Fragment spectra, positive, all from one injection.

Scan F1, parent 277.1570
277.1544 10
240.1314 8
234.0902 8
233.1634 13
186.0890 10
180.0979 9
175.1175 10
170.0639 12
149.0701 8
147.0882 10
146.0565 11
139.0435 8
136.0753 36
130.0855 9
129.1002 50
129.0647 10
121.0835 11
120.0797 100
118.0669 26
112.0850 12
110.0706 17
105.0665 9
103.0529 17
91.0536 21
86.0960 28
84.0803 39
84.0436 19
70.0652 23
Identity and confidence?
Small ions: 129.0647 C5H9N2O2+, 91.0536 C7H7+, 86.0960 C5H12N+, 84.0803 C5H10N+, 84.0436 C4H6NO+, 70.0652 C4H8N+. Often a marker: 91.0536 (benzyl or tropylium), 86.0960 (leucine or isoleucine immonium), 84.0803 (lysine or pipecolate immonium); isomers are possible. No formula scored well. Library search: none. It comes off at 2.3 min.

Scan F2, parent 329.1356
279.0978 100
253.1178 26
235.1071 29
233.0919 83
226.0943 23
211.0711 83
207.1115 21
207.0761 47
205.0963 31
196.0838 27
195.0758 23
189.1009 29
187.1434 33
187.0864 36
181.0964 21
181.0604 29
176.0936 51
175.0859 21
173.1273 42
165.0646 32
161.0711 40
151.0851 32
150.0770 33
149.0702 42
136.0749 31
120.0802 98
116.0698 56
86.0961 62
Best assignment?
Probably not a sample metabolite as such: calcium adduct ion, CaC10H27NO8+. Confidence 0.52. It comes off at 2.3 min.

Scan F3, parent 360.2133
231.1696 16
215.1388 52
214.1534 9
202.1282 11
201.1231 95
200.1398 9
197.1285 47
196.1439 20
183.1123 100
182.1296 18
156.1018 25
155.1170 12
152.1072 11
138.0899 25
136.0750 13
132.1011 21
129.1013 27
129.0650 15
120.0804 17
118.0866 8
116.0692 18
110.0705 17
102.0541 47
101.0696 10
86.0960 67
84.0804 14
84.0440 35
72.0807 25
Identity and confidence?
[M+H]+ of C16H29N3O6; a weak lead is Glu-Val-Leu, CC(C)CC(NC(=O)C(NC(=O)C(N)CCC(=O)O)C(C)C)C(=O)O or something close to it. Confidence 0.51. It comes off at 2.3 min.
Structure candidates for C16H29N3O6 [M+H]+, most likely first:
  Glu-Val-Leu, CC(C)CC(NC(=O)C(NC(=O)C(N)CCC(=O)O)C(C)C)C(=O)O, p=0.11
  Glu-Leu-Val, CC(C)CC(NC(=O)C(N)CCC(=O)O)C(=O)NC(C(=O)O)C(C)C, p=0.09
  Glu-Val-Ile, CCC(C)C(NC(=O)C(NC(=O)C(N)CCC(=O)O)C(C)C)C(=O)O, p=0.04
  Glu-Ile-Val, CCC(C)C(NC(=O)C(N)CCC(=O)O)C(=O)NC(C(=O)O)C(C)C, p=0.04
  not listed, p=0.72
Peak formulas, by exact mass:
  72.0807 = C4H10N+
  84.0440 = C4H6NO+
  84.0804 = C5H10N+
  86.0960 = C5H12N+
  101.0696 = C4H9N2O+
  102.0541 = C4H8NO2+
  110.0705 = C5H8N3+
  116.0692 = C5H10NO2+
  118.0866 = C5H12NO2+
  129.0650 = C5H9N2O2+
  129.1013 = C6H13N2O+
  132.1011 = C6H14NO2+
  136.0750 = C8H10NO+
  138.0899 = C8H12NO+
  152.1072 = C9H14NO+
  155.1170 = C8H15N2O+
  156.1018 = C8H14NO2+
  183.1123 = C9H15N2O2+ loss of C7H15NO4
  196.1439 = C10H18N3O+ loss of C6H12O5
  197.1285 = C10H17N2O2+ loss of C6H13NO4
  201.1231 = C9H17N2O3+ loss of C7H13NO3
  214.1534 = C10H20N3O2+ loss of C6H10O4
  215.1388 = C10H19N2O3+ loss of C6H11NO3
  231.1696 = C11H23N2O3+ loss of C5H7NO3

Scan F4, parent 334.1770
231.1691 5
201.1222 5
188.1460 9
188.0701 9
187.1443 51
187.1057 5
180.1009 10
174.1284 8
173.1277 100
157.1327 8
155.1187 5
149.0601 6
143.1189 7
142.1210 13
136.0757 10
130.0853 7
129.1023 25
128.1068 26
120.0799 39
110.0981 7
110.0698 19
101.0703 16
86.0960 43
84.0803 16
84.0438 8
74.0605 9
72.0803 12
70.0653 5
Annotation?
Ion formula probably C14H28N3O4S+. A better scan would help confirm this. Confidence 0.66. It comes off at 2.3 min.
Peak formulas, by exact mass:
  70.0653 = C4H8N+
  72.0803 = C4H10N+
  74.0605 = C3H8NO+
  84.0438 = C4H6NO+
  84.0803 = C5H10N+
  86.0960 = C5H12N+
  101.0703 = C4H9N2O+
  110.0698 = C5H8N3+
  128.1068 = C7H14NO+
  129.1023 = C6H13N2O+
  130.0853 = C6H12NO2+
  136.0757 = C8H10NO+ loss of C6H18N2O3S
  142.1210 = C8H16NO+ loss of C6H12N2O3S
  149.0601 = C9H9O2+ loss of C5H19N3O2S
  157.1327 = C8H17N2O+ loss of C6H11NO3S
  173.1277 = C8H17N2O2+ loss of C6H11NO2S
  180.1009 = C10H14NO2+ loss of C4H14N2O2S
  187.1057 = C8H15N2O3+ loss of C6H13NOS
  187.1443 = C9H19N2O2+ loss of C5H9NO2S
  201.1222 = C9H17N2O3+ loss of C5H11NOS
  231.1691 = C11H23N2O3+ loss of C3H5NOS

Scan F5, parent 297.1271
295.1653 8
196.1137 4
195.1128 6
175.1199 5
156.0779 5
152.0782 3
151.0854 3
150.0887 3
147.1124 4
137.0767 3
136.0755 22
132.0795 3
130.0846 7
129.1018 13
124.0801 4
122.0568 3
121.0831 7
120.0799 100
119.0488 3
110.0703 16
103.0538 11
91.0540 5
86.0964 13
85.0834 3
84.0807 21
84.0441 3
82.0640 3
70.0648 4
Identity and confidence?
[M+H]+ of C14H20N2O3S; a weak lead is H-Phe-Met-OH, CSCCC(NC(=O)C(N)Cc1ccccc1)C(=O)O or something close to it. Likely class: Carboxylic acids and derivatives. Confidence 0.68. It comes off at 2.4 min.
Structure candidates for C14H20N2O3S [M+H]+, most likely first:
  H-Phe-Met-OH, CSCCC(NC(=O)C(N)Cc1ccccc1)C(=O)O, p=0.68
  not listed, p=0.32
Peak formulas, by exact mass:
  84.0807 = C5H10N+
  86.0964 = C5H12N+
  91.0540 = C7H7+
  103.0538 = C8H7+ loss of C6H14N2O3S
  129.1018 = C6H13N2O+ loss of C8H8O2S
  130.0846 = C6H12NO2+ loss of C8H9NOS
  136.0755 = C8H10NO+ loss of C6H11NO2S
  195.1128 = C10H15N2O2+ loss of C4H6OS

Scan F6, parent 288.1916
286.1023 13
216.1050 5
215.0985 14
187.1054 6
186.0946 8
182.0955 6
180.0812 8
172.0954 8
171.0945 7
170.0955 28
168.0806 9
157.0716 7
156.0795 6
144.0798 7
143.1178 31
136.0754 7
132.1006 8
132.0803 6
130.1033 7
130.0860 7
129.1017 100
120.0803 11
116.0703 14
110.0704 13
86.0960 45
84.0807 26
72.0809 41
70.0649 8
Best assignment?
Likely formula C13H25N3O4 ([M+H]+, ion C13H26N3O4+). Confidence 0.89. It comes off at 2.4 min.
Peak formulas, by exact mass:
  70.0649 = C4H8N+
  72.0809 = C4H10N+
  84.0807 = C5H10N+
  86.0960 = C5H12N+
  110.0704 = C5H8N3+ loss of C8H18O4
  116.0703 = C5H10NO2+ loss of C8H16N2O2
  129.1017 = C6H13N2O+ loss of C7H13NO3
  130.0860 = C6H12NO2+ loss of C7H14N2O2
  132.0803 = C9H10N+ loss of C4H16N2O4
  132.1006 = C6H14NO2+ loss of C7H12N2O2
  136.0754 = C8H10NO+ loss of C5H16N2O3
  143.1178 = C7H15N2O+ loss of C6H11NO3
  144.0798 = C10H10N+ loss of C3H16N2O4
  156.0795 = C11H10N+ loss of C2H16N2O4
  170.0955 = C12H12N+ loss of CH14N2O4
  172.0954 = C8H14NO3+ loss of C5H12N2O

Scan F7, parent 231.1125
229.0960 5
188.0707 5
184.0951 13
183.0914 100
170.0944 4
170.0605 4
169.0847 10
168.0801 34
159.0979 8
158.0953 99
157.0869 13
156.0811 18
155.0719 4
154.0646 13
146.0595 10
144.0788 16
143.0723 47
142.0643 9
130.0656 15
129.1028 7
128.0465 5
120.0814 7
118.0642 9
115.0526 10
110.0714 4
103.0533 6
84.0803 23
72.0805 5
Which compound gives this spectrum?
[M+H]+ of C13H14N2O2, probably Tetrahydroharman-3-carboxylic acid, CC1NC(C(=O)O)Cc2c1[nH]c1ccccc21. Confidence 0.74. It comes off at 2.4 min.
Structure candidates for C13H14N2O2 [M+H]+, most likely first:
  Tetrahydroharman-3-carboxylic acid, CC1NC(C(=O)O)Cc2c1[nH]c1ccccc21, p=0.74
  CC1NCC(C(=O)O)c2c1[nH]c1ccccc21, p=0.07
  not listed, p=0.19
Peak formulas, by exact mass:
  72.0805 = C4H10N+ loss of C9H5NO2
  84.0803 = C5H10N+ loss of C8H5NO2
  103.0533 = C8H7+ loss of C5H8N2O2
  118.0642 = C8H8N+ loss of C5H7NO2
  130.0656 = C9H8N+ indolylmethyl (quinolinium)
  142.0643 = C10H8N+ loss of C3H7NO2
  143.0723 = C10H9N+•
  146.0595 = C9H8NO+ loss of C4H7NO
  154.0646 = C11H8N+ loss of C2H7NO2
  156.0811 = C11H10N+ loss of C2H5NO2
  157.0869 = C11H11N+•
  158.0953 = C11H12N+ loss of C2H3NO2
  168.0801 = C12H10N+ loss of CH5NO2
  183.0914 = C12H11N2+ loss of CH4O2
  188.0707 = C11H10NO2+ loss of C2H5N

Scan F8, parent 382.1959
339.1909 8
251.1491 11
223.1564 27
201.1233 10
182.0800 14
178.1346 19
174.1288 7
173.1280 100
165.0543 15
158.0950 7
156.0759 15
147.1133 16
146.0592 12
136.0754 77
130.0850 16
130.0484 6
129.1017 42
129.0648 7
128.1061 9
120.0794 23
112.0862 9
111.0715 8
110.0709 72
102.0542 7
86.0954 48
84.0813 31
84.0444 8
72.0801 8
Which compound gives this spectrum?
[M+H]+ of C18H27N3O6; a weak lead is Leu-Tyr-Ser, CC(C)CC(N)C(=O)NC(Cc1ccc(O)cc1)C(=O)NC(CO)C(=O)O or something close to it. Confidence 0.52. It comes off at 2.4 min.
Peak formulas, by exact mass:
  72.0801 = C4H10N+
  84.0444 = C4H6NO+
  84.0813 = C5H10N+
  86.0954 = C5H12N+
  102.0542 = C4H8NO2+
  110.0709 = C5H8N3+
  112.0862 = C5H10N3+
  128.1061 = C7H14NO+
  129.0648 = C5H9N2O2+
  129.1017 = C6H13N2O+
  130.0484 = C5H8NO3+
  130.0850 = C6H12NO2+
  136.0754 = C8H10NO+
  146.0592 = C9H8NO+
  147.1133 = C6H15N2O2+
  156.0759 = C6H10N3O2+
  158.0950 = C11H12N+
  165.0543 = C9H9O3+
  173.1280 = C8H17N2O2+
  178.1346 = C12H18O+•
  182.0800 = C9H12NO3+
  201.1233 = C9H17N2O3+ loss of C9H11NO3
  223.1564 = C13H21NO2+•
  251.1491 = C11H23O6+ loss of C7H5N3
  339.1909 = C17H27N2O5+ loss of HNCO

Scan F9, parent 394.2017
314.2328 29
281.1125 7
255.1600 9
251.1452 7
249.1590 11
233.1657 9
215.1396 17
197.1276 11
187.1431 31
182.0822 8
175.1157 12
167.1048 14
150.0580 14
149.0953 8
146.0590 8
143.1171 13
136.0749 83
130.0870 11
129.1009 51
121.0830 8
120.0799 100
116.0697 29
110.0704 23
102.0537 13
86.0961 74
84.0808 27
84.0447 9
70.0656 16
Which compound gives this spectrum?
Neutral losses: HPO3 to 314.2328. Small ions: 116.0697 C5H10NO2+, 102.0537 C4H8NO2+, 86.0961 C5H12N+, 84.0808 C5H10N+, 84.0447 C4H6NO+, 70.0656 C4H8N+. Often a marker: 86.0961 (leucine or isoleucine immonium), 84.0808 (lysine or pipecolate immonium), 70.0656 (proline immonium); isomers are possible. No formula scored well. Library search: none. It comes off at 2.4 min.

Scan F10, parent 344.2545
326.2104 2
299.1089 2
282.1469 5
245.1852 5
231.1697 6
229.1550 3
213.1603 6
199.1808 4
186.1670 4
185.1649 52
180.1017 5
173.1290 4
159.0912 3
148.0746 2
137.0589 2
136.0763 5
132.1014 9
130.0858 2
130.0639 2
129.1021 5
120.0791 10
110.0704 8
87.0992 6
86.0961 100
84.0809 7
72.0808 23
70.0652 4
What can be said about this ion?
[M+H]+ of C17H33N3O4; a weak lead is Val-Leu-Ile, CCC(C)C(NC(=O)C(CC(C)C)NC(=O)C(N)C(C)C)C(=O)O or something close to it. Likely class: Polypeptides. Confidence 0.51. It comes off at 3.0 min.
Structure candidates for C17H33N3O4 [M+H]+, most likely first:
  Val-Ile-Ile, CCC(C)C(NC(=O)C(NC(=O)C(N)C(C)C)C(C)CC)C(=O)O, p=0.06
  Val-Ile-Leu, CCC(C)C(NC(=O)C(N)C(C)C)C(=O)NC(CC(C)C)C(=O)O, p=0.04
  Val-Leu-Ile, CCC(C)C(NC(=O)C(CC(C)C)NC(=O)C(N)C(C)C)C(=O)O, p=0.03
  not listed, p=0.87
Peak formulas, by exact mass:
  72.0808 = C4H10N+
  84.0809 = C5H10N+
  86.0961 = C5H12N+
  110.0704 = C5H8N3+
  129.1021 = C6H13N2O+
  132.1014 = C6H14NO2+
  180.1017 = C10H14NO2+ loss of C7H20N2O2
  185.1649 = C10H21N2O+ loss of C7H13NO3
  199.1808 = C11H23N2O+ loss of C6H11NO3
  213.1603 = C11H21N2O2+ loss of C6H13NO2
  231.1697 = C11H23N2O3+ loss of C6H11NO
  245.1852 = C12H25N2O3+ loss of C5H9NO

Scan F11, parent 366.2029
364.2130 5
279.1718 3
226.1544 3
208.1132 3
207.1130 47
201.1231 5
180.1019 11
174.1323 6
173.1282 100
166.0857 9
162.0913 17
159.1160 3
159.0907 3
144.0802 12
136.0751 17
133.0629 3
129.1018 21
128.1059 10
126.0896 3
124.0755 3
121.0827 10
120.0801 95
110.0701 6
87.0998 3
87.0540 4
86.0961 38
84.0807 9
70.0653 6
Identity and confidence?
[M+H]+ of C18H27N3O5; a weak lead is Leu-Phe-Ser, CC(C)CC(N)C(=O)NC(Cc1ccccc1)C(=O)NC(CO)C(=O)O or something close to it. Likely class: Polypeptides. A better scan would help confirm this. Confidence 0.52. It comes off at 3.0 min.
Peak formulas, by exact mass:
  70.0653 = C4H8N+
  84.0807 = C5H10N+
  86.0961 = C5H12N+
  87.0540 = C3H7N2O+
  110.0701 = C5H8N3+
  128.1059 = C7H14NO+
  129.1018 = C6H13N2O+
  136.0751 = C8H10NO+
  144.0802 = C10H10N+
  162.0913 = C10H12NO+
  166.0857 = C9H12NO2+
  173.1282 = C8H17N2O2+ loss of C10H11NO3
  180.1019 = C10H14NO2+ loss of C8H14N2O3
  201.1231 = C9H17N2O3+ loss of C9H11NO2
  207.1130 = C11H15N2O2+ loss of C7H13NO3

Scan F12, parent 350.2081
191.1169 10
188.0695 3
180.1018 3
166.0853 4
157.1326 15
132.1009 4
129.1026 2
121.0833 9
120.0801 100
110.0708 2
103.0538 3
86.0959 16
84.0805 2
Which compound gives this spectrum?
Likely formula C18H27N3O4 ([M+H]+, ion C18H28N3O4+). Confidence 0.99. It comes off at 3.1 min.
Structure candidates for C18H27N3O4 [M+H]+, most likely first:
  Phe-Ala-Ile, CCC(C)C(NC(=O)C(C)NC(=O)C(N)Cc1ccccc1)C(=O)O, p=0.10
  Ala-Phe-Leu, CC(C)CC(NC(=O)C(Cc1ccccc1)NC(=O)C(C)N)C(=O)O, p=0.05
  not listed, p=0.85
Peak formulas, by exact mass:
  86.0959 = C5H12N+
  132.1009 = C6H14NO2+
  157.1326 = C8H17N2O+ loss of C10H11NO3
  166.0853 = C9H12NO2+ loss of C9H16N2O2
  191.1169 = C11H15N2O+ loss of C7H13NO3

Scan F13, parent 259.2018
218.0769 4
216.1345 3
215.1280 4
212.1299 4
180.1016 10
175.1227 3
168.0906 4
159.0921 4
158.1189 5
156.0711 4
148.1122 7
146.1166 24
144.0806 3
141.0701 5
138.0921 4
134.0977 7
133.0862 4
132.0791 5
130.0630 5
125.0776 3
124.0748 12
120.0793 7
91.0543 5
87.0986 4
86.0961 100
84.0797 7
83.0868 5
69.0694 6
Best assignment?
Likely formula C13H26N2O3 ([M+H]+, ion C13H27N2O3+). Likely class: Carboxylic acids and derivatives. A better scan would help confirm this. Confidence 0.77. It comes off at 3.1 min.
Peak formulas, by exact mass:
  69.0694 = C5H9+ loss of C8H18N2O3
  84.0797 = C5H10N+ loss of C8H17NO3
  86.0961 = C5H12N+ loss of C8H15NO3
  91.0543 = C7H7+ loss of C6H20N2O3
  124.0748 = C7H10NO+ loss of C6H17NO2
  132.0791 = C9H10N+ loss of C4H17NO3
  141.0701 = C11H9+ loss of C2H18N2O3
  146.1166 = C7H16NO2+ loss of C6H11NO
  148.1122 = C10H14N+ loss of C3H13NO3

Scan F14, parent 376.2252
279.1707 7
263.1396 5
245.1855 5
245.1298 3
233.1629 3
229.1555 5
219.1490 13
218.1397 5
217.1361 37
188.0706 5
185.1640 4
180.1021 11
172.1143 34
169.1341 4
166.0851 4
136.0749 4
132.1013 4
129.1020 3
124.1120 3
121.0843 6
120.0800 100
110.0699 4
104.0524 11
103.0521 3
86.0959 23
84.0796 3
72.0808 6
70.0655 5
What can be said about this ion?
Small ions: 86.0959 C5H12N+, 72.0808 C4H10N+, 70.0655 C4H8N+. Often a marker: 86.0959 (leucine or isoleucine immonium); isomers are possible. No formula scored well. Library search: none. It comes off at 3.1 min.

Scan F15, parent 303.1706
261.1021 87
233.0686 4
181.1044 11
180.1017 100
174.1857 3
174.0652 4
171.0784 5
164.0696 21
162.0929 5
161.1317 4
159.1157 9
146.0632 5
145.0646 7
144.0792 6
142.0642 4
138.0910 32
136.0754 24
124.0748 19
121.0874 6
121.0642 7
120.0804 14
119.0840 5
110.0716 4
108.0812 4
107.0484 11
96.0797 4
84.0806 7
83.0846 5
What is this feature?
Likely formula C17H22N2O3 ([M+H]+, ion C17H23N2O3+). A better scan would help confirm this. Confidence 0.70. It comes off at 3.1 min.
Peak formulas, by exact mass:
  83.0846 = C6H11+
  84.0806 = C5H10N+
  107.0484 = C7H7O+ loss of C10H16N2O2
  119.0840 = C9H11+ loss of C8H12N2O3
  121.0642 = C8H9O+ loss of C9H14N2O2
  124.0748 = C7H10NO+ loss of C10H13NO2
  136.0754 = C8H10NO+ loss of C9H13NO2
  138.0910 = C8H12NO+ loss of C9H11NO2
  144.0792 = C10H10N+ loss of C7H13NO3
  145.0646 = C10H9O+ loss of C7H14N2O2
  159.1157 = C12H15+ loss of C5H8N2O3
  164.0696 = C9H10NO2+ loss of C8H13NO
  180.1017 = C10H14NO2+ loss of C7H9NO

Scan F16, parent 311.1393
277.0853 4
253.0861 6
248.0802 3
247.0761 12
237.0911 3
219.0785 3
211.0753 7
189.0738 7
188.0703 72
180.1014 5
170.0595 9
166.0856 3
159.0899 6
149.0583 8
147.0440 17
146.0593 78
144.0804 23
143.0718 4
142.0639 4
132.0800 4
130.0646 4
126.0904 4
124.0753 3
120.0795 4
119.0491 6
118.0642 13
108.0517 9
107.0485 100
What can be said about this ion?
[M+H]+ of C18H18N2O3; a weak lead is O=C(O)C(Cc1c[nH]c2ccccc12)NCc1ccc(O)cc1 or something close to it. Confidence 0.50. It comes off at 3.1 min.
Structure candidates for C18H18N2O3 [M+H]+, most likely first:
  O=C(O)C(Cc1c[nH]c2ccccc12)NCc1ccc(O)cc1, p=0.09
  O=C(O)C(Cc1c[nH]c2ccccc12)NCc1ccccc1O, p=0.09
  not listed, p=0.82
Peak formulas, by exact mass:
  107.0485 = C7H7O+
  118.0642 = C8H8N+ loss of C10H11NO3
  119.0491 = C8H7O+ loss of C10H12N2O2
  126.0904 = C7H12NO+ loss of C11H7NO2
  130.0646 = C9H8N+ loss of C9H11NO3
  144.0804 = C10H10N+ loss of C8H9NO3
  146.0593 = C9H8NO+ loss of C9H11NO2
  147.0440 = C9H7O2+ loss of C9H12N2O
  149.0583 = C9H9O2+ loss of C9H10N2O
  159.0899 = C10H11N2+ loss of C8H8O3
  170.0595 = C11H8NO+ loss of C7H11NO2
  180.1014 = C10H14NO2+ loss of C8H5NO
  188.0703 = C11H10NO2+ loss of C7H9NO
  211.0753 = C14H11O2+ loss of C4H8N2O
  253.0861 = C16H13O3+ loss of C2H6N2

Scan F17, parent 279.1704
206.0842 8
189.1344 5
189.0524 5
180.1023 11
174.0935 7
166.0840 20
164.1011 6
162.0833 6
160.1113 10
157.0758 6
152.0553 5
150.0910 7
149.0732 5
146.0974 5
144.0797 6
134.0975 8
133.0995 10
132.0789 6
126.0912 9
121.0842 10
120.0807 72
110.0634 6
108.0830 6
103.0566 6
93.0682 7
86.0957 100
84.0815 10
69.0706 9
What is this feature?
[M+H]+ of C15H22N2O3; a weak lead is H-Leu-Phe-OH, CC(C)CC(N)C(=O)NC(Cc1ccccc1)C(=O)O or something close to it. Likely class: Carboxylic acids and derivatives. Confidence 0.60. It comes off at 3.2 min.
Structure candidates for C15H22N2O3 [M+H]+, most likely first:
  H-Leu-Phe-OH, CC(C)CC(N)C(=O)NC(Cc1ccccc1)C(=O)O, p=0.31
  H-Ile-Phe, CCC(C)C(N)C(=O)NC(Cc1ccccc1)C(=O)O, p=0.28
  not listed, p=0.41
Peak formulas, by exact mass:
  69.0706 = C5H9+
  84.0815 = C5H10N+ loss of C10H13NO3
  86.0957 = C5H12N+ loss of C10H11NO3
  126.0912 = C7H12NO+ loss of C8H11NO2
  133.0995 = C10H13+ loss of C5H10N2O3
  144.0797 = C10H10N+ loss of C5H13NO3
  150.0910 = C9H12NO+ loss of C6H11NO2
  160.1113 = C11H14N+ loss of C4H9NO3
  180.1023 = C10H14NO2+ loss of C5H9NO

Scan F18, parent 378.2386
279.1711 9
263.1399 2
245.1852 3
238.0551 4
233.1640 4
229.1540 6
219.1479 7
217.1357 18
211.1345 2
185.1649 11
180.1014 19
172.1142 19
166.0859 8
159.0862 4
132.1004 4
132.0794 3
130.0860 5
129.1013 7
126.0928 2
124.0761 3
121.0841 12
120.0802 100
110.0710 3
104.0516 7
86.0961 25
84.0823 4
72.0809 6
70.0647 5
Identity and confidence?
Likely formula C20H31N3O4 ([M+H]+, ion C20H32N3O4+). Confidence 0.94. It comes off at 3.2 min.
Structure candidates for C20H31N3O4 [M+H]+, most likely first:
  Phe-Val-Ile, CCC(C)C(NC(=O)C(NC(=O)C(N)Cc1ccccc1)C(C)C)C(=O)O, p=0.05
  Phe-Leu-Val, CC(C)CC(NC(=O)C(N)Cc1ccccc1)C(=O)NC(C(=O)O)C(C)C, p=0.05
  Phe-Ile-Val, CCC(C)C(NC(=O)C(N)Cc1ccccc1)C(=O)NC(C(=O)O)C(C)C, p=0.04
  not listed, p=0.86
Peak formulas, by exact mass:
  70.0647 = C4H8N+
  72.0809 = C4H10N+
  86.0961 = C5H12N+
  129.1013 = C6H13N2O+
  130.0860 = C6H12NO2+
  132.1004 = C6H14NO2+
  166.0859 = C9H12NO2+
  180.1014 = C10H14NO2+ loss of C10H18N2O2
  185.1649 = C10H21N2O+ loss of C10H11NO3
  219.1479 = C13H19N2O+ loss of C7H13NO3
  229.1540 = C11H21N2O3+ loss of C9H11NO

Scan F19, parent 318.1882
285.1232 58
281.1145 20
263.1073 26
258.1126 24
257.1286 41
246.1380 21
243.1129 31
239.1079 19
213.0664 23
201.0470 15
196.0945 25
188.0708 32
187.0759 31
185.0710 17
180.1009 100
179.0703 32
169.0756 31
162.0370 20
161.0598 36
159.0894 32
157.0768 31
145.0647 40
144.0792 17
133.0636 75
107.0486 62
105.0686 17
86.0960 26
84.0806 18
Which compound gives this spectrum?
Probably not a sample metabolite as such: calcium adduct ion, CaC16H28N3O+. Confidence 0.53. It comes off at 3.2 min.

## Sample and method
Organism or sample type: Homo sapiens
Instrument: maXis
Study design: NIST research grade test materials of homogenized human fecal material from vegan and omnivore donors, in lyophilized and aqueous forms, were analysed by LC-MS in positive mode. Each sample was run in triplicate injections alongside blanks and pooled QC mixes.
Material: homogenized human fecal material
Method: positive polarity, maXis Q-TOF
Study: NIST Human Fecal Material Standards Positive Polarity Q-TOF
